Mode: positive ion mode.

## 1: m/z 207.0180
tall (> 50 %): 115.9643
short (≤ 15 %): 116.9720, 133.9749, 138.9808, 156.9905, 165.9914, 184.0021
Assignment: Reads as inorganic or metal-containing ion. Eluted at 504 s.

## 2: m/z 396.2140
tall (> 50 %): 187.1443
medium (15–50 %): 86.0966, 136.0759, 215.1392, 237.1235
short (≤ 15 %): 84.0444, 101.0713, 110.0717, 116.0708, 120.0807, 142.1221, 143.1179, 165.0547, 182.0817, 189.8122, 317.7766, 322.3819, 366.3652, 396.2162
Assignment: Likely formula C19H29N3O6 ([M+H]+, ion C19H30N3O6+). Eluted at 126 s.
Annotated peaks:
84.0444 C4H6NO+
86.0966 C5H12N+
101.0713 C4H9N2O+
110.0717 C5H8N3+
116.0708 C5H10NO2+
120.0807 C8H10N+
136.0759 C8H10NO+
142.1221 C8H16NO+
143.1179 C7H15N2O+
165.0547 C9H9O3+
182.0817 C9H12NO3+
187.1443 C9H19N2O2+
215.1392 C10H19N2O3+
237.1235 C12H17N2O3+
396.2162 C19H30N3O6+ precursor
Ranked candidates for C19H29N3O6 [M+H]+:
Thr-Leu-Tyr, CC(C)CC(NC(=O)C(N)C(C)O)C(=O)NC(Cc1ccc(O)cc1)C(=O)O (27%)
Thr-Ile-Tyr, CCC(C)C(NC(=O)C(N)C(C)O)C(=O)NC(Cc1ccc(O)cc1)C(=O)O (11%)
something else (62%)

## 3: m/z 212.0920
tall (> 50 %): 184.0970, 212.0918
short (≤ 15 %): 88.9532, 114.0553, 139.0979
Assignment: Likely formula C10H13NO4 ([M+H]+, ion C10H14NO4+). Eluted at 123 s.
Annotated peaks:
114.0553 C5H8NO2+ (C5H6O2 lost)
184.0970 C9H14NO3+ (CO lost)
212.0918 C10H14NO4+ precursor
Ranked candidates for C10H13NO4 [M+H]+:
O=C1C2CCC(O2)C(=O)N1C1CC(O)C1 (33%)
O=C(O)C12OC1CC1(CCNCC1)C2=O (4%)
3-ethoxy-4-morpholin-4-ylcyclobut-3-ene-1,2-dione, CCOc1c(N2CCOCC2)c(=O)c1=O (3%)
something else (60%)

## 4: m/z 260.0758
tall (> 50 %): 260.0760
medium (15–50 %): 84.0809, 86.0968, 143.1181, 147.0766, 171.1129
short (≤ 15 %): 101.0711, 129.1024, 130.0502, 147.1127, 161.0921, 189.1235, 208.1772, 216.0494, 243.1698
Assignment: Ion formula C9H11N5NaO3+; adduct and structure open. Another ion of the same compound would help confirm this. Eluted at 37 s.

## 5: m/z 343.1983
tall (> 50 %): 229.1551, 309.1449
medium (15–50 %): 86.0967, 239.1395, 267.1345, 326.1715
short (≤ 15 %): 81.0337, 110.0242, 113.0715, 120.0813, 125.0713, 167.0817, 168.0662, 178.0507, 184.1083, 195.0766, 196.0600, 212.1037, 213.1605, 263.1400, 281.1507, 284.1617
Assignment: Best ion formula, uncertain: C15H27N4O5+. Eluted at 127 s.
Annotated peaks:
86.0967 C5H12N+
125.0713 C6H9N2O+
167.0817 C8H11N2O2+
184.1083 C8H14N3O2+
195.0766 C9H11N2O3+
196.0600 C9H10NO4+
212.1037 C9H14N3O3+
229.1551 C11H21N2O3+
239.1395 C12H19N2O3+
267.1345 C13H19N2O4+ (C2H8N2O lost)
284.1617 C13H22N3O4+ (C2H5NO lost)
326.1715 C15H24N3O5+ (NH3 lost)

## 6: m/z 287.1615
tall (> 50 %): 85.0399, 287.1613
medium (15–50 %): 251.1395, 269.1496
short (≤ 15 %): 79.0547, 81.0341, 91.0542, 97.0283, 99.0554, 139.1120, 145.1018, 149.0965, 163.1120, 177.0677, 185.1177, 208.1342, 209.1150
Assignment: Likely formula C13H22N2O5 ([M+H]+, ion C13H23N2O5+). Eluted at 130 s.
Annotated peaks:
85.0399 C3H5N2O+
99.0554 C4H7N2O+
139.1120 C9H15O+
163.1120 C11H15O+
185.1177 C10H17O3+
208.1342 C12H18NO2+ (CH5NO3 lost)
251.1395 C13H19N2O3+ (2 H2O lost)
269.1496 C13H21N2O4+ (H2O lost)
287.1613 C13H23N2O5+ precursor
Ranked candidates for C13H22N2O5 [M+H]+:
O=C(O)CCCCCCCC(C(=O)O)C1CNC(=O)N1 (in silico) (13%)
something else (87%)

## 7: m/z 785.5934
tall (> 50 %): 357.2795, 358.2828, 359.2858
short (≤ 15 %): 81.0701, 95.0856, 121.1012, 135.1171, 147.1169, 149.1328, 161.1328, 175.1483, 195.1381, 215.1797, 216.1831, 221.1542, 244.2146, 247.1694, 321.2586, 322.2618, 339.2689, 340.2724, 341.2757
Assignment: Ion formula C48H81O8+; adduct and structure open. Some main peaks are unassigned, so the spectrum may be mixed. Eluted at 330 s.

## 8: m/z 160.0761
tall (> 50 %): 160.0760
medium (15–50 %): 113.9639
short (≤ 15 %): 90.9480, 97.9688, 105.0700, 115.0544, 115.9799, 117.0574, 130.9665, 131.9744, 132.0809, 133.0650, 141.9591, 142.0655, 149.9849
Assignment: Best ion formula, uncertain: C10H10NO+. Possibly formed in the source. Eluted at 49 s.

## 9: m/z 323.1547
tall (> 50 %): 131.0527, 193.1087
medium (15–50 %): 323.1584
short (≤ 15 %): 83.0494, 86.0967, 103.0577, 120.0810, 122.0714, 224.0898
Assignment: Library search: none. Tentative formulas, best first: C15H23N4O2S+ 0.27. By mass alone: 83.0494 C5H7O+. Eluted at 128 s.

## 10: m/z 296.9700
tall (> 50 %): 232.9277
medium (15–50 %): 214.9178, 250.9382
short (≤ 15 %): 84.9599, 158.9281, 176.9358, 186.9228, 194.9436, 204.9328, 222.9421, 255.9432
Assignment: Reads as inorganic or metal-containing ion. Eluted at 506 s.

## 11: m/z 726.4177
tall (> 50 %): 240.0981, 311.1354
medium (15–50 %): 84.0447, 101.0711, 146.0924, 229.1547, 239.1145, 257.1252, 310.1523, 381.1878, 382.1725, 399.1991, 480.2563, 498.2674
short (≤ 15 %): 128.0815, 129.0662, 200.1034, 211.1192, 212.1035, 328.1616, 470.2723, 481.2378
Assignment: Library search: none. No confident formula. By mass alone: 146.0924 C5H12N3O2+, 129.0662 C5H9N2O2+, 128.0815 C5H10N3O+, 101.0711 C4H9N2O+, 84.0447 C4H6NO+. Eluted at 129 s.

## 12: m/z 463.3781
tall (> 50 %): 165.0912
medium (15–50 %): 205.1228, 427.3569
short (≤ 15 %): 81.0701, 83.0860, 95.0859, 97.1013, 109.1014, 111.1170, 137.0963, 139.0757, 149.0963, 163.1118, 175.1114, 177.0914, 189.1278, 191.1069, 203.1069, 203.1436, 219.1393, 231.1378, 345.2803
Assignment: [M+H]+ of C29H50O4; a weak lead is Cc1c(C)c2c(c(C)c1O)CCC(C)(CCCC(C)CCCC(C)(O)CCCC(C)(C)O)O2 or something close to it. Class: Prenol lipids. Eluted at 456 s.
Annotated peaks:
83.0860 C6H11+
97.1013 C7H13+
149.0963 C10H13O+
163.1118 C11H15O+
165.0912 C10H13O2+
177.0914 C11H13O2+
191.1069 C12H15O2+
203.1069 C13H15O2+
205.1228 C13H17O2+
345.2803 C23H37O2+
427.3569 C29H47O2+ (2 H2O lost)
Ranked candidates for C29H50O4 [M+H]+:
Cc1c(C)c2c(c(C)c1O)CCC(C)(CCCC(C)CCCC(C)(O)CCCC(C)(C)O)O2 (15%)
Cc1c(C)c2c(c(C)c1O)CCC(C)(CCCC(C)CC(O)CC(C)CCCC(C)(C)O)O2 (5%)
something else (80%)

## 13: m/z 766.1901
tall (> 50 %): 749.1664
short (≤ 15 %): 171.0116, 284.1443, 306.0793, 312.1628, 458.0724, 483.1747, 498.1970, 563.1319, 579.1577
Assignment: Tentatively Acid Blue 9, CCN(Cc1cccc(S(=O)(=O)O)c1)c1ccc(C(=C2C=CC(=[N+](CC)Cc3cccc(S(=O)(=O)[O-])c3)C=C2)c2ccccc2S(=O)(=O)O)cc1 (C37H36N2O9S3, [M+NH4]+). Class: Benzene and substituted derivatives. Eluted at 166 s.
Annotated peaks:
171.0116 C7H7O3S+
749.1664 C37H37N2O9S3+ (NH3 lost)
Ranked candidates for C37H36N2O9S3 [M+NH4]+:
Acid Blue 9, CCN(Cc1cccc(S(=O)(=O)O)c1)c1ccc(C(=C2C=CC(=[N+](CC)Cc3cccc(S(=O)(=O)[O-])c3)C=C2)c2ccccc2S(=O)(=O)O)cc1 (60%)
CCN(Cc1ccccc1S(=O)(=O)O)c1ccc(C(=C2C=CC(=[N+](CC)Cc3ccccc3S(=O)(=O)O)C=C2)c2ccccc2S(=O)(=O)[O-])cc1 (7%)
C.I. Acid Green 5, CCN(Cc1cccc(S(=O)(=O)O)c1)c1ccc(C(=C2C=CC(=[N+](CC)Cc3cccc(S(=O)(=O)[O-])c3)C=C2)c2ccc(S(=O)(=O)O)cc2)cc1 (4%)
CCN(Cc1ccc(S(=O)(=O)O)cc1)c1ccc(C(=C2C=CC(=[N+](CC)Cc3ccc(S(=O)(=O)O)cc3)C=C2)c2ccccc2S(=O)(=O)[O-])cc1 (3%)
something else (26%)

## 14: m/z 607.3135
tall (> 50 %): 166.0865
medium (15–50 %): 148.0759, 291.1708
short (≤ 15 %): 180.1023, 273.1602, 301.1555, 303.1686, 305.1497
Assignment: Best ion formula, uncertain: C33H43N4O7+. Class: Tetrapyrroles and derivatives. Eluted at 226 s.
Annotated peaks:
148.0759 C9H10NO+
166.0865 C9H12NO2+
180.1023 C10H14NO2+
273.1602 C16H21N2O2+
291.1708 C16H23N2O3+
301.1555 C17H21N2O3+

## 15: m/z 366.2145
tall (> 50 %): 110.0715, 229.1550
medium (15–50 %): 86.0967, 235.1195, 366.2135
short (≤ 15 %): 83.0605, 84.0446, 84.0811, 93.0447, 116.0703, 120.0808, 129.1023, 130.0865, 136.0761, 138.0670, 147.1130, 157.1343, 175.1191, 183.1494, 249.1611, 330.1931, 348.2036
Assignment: [M+H]+ of C17H27N5O4; a weak lead is CCC(C)C(NC(=O)C1CCCN1C(=O)C(N)Cc1cnc[nH]1)C(=O)O or something close to it. Eluted at 121 s.
Annotated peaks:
83.0605 C4H7N2+
84.0811 C5H10N+
86.0967 C5H12N+
110.0715 C5H8N3+
120.0808 C8H10N+
129.1023 C6H13N2O+
130.0865 C6H12NO2+
136.0761 C8H10NO+
157.1343 C8H17N2O+
183.1494 C10H19N2O+
229.1550 C11H21N2O3+
235.1195 C11H15N4O2+
249.1611 C14H21N2O2+
330.1931 C17H24N5O2+ (2 H2O lost)
348.2036 C17H26N5O3+ (H2O lost)
366.2135 C17H28N5O4+ precursor
Ranked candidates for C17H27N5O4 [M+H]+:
CC(C)CC(NC(=O)C1CCCN1C(=O)C(N)Cc1cnc[nH]1)C(=O)O (29%)
CCC(C)C(NC(=O)C1CCCN1C(=O)C(N)Cc1cnc[nH]1)C(=O)O (21%)
something else (50%)

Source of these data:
Organism: Mus musculus
MS platform: Q Exactive
Preparation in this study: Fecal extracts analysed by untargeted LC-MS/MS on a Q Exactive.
Study design: Fecal metabolomics of mice on normal chow or high-fat diet, given a bile salt hydrolase (BSH) treatment, an inactive BSH control, or a vehicle. The design tests how BSH activity and diet change the fecal metabolome.
Material: feces
Treatment: vehicle
Medium: high-fat diet
Project: BSH diet mouse fecal QE
Repository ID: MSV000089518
